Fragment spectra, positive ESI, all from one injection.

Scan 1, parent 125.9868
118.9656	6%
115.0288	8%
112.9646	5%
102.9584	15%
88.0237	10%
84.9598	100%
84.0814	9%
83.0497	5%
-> Best ion formula, uncertain: C3H6Cl2N+. A better scan would help confirm this. (p = 0.57). Elutes at 6.9 min.
Annotated peaks: 84.9598 = CH3Cl2+ loss of C2H3N

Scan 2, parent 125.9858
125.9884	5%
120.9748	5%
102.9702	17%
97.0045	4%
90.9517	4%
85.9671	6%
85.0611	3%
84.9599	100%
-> Reads as calcium adduct ion (CaC3H4NO2+). A better scan would help confirm this. (p = 0.88). Elutes at 7.4 min.

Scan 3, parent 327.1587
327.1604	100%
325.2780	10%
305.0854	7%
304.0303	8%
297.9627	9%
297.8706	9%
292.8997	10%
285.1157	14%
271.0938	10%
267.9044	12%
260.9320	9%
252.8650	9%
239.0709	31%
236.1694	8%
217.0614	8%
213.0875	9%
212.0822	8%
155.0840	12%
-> Best ion formula, uncertain: C20H23O4+. Elutes at 7.5 min.

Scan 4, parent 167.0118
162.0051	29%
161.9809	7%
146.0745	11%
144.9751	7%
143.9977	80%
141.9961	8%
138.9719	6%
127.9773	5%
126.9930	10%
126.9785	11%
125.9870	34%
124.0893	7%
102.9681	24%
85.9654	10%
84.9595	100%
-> Reads as inorganic or metal-containing ion. (p = 0.80). Elutes at 6.7 min.

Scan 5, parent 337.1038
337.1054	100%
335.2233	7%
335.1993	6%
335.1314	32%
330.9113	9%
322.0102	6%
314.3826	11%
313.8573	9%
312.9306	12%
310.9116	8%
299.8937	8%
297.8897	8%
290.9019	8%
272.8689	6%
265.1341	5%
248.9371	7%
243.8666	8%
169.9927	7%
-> Best ion formula, uncertain: C18H18NaO5+. This ion alone may not settle the call. Elutes at 6.8 min.

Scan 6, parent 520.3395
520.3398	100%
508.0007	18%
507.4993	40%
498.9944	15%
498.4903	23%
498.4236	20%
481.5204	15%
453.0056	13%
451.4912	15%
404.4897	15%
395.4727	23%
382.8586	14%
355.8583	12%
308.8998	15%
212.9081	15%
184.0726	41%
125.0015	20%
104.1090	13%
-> Best ion formula, uncertain: C26H51NO7P+. Much of the strong signal is not assigned to this ion. Elutes at 7.0 min.

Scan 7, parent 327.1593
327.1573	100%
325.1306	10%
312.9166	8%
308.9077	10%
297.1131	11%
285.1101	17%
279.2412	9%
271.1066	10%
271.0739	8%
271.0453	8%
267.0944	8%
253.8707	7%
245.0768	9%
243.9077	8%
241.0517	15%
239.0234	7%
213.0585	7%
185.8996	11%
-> Best ion formula, uncertain: C20H23O4+. Elutes at 6.9 min.

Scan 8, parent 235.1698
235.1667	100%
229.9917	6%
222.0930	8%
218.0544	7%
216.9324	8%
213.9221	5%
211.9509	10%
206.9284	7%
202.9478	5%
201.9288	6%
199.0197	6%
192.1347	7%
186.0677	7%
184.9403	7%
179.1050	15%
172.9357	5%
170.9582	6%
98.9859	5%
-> Composition C15H23O2+; not identified further. A better scan would help confirm this. Elutes at 7.2 min.

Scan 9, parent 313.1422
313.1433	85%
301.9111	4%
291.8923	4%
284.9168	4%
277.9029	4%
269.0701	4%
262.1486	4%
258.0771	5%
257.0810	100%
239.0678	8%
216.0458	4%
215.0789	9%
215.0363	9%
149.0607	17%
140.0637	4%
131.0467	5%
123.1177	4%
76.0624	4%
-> Best ion formula, uncertain: C19H21O4+. (p = 0.60). Elutes at 7.1 min.
Annotated peaks: 149.0607 = C9H9O2+ loss of C10H12O2; 239.0678 = C15H11O3+ loss of C4H10O; 257.0810 = C15H13O4+ loss of C4H8; 313.1433 = C19H21O4+ precursor

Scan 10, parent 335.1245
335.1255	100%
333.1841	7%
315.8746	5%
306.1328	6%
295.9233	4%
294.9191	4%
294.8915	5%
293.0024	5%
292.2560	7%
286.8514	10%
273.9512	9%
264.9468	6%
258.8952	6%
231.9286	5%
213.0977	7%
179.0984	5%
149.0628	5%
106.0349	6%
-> Composition C19H20NaO4+; not identified further. This ion alone may not settle the call. Elutes at 6.8 min.

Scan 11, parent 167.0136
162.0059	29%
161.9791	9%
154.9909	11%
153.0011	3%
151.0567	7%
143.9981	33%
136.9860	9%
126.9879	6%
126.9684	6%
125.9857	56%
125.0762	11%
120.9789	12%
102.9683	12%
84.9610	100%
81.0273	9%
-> Reads as manganese adduct ion (MnC6H10NO+). (p = 0.63). Elutes at 7.3 min.

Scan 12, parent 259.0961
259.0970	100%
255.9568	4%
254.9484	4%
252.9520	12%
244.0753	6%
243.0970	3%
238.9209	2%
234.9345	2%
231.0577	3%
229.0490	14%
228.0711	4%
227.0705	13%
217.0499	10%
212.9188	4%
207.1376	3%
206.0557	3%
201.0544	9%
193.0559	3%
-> Composition C15H15O4+; not identified further. Elutes at 6.9 min.

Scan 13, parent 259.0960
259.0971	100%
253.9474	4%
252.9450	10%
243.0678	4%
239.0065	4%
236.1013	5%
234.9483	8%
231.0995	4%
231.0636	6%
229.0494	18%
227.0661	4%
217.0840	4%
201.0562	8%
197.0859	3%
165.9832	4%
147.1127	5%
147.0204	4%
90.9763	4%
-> Best ion formula, uncertain: C15H15O4+. Elutes at 7.5 min.

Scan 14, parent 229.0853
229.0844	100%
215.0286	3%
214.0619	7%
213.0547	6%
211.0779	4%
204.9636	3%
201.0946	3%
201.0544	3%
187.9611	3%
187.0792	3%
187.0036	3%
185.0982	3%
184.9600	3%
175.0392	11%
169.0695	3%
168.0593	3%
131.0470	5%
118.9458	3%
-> Composition C14H13O3+; not identified further. Elutes at 7.0 min.

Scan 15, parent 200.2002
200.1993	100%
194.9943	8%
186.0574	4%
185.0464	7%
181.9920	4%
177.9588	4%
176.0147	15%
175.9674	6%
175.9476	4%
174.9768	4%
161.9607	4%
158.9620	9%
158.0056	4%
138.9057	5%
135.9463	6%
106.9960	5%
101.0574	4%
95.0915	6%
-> Best ion formula, uncertain: C12H26NO+. A better scan would help confirm this. Elutes at 6.7 min.

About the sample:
Source: Citrus sinensis
Acquired on: maXis 4G
Preparation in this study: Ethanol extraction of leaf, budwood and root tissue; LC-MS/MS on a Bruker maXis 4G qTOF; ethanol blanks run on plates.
Sample metadata: health: Sick; strain: Hamlin scion; extract: ethanol; disease rating: 3; setting: orchard grove; genotype: rootstock Swingle; material: Budwood
Project: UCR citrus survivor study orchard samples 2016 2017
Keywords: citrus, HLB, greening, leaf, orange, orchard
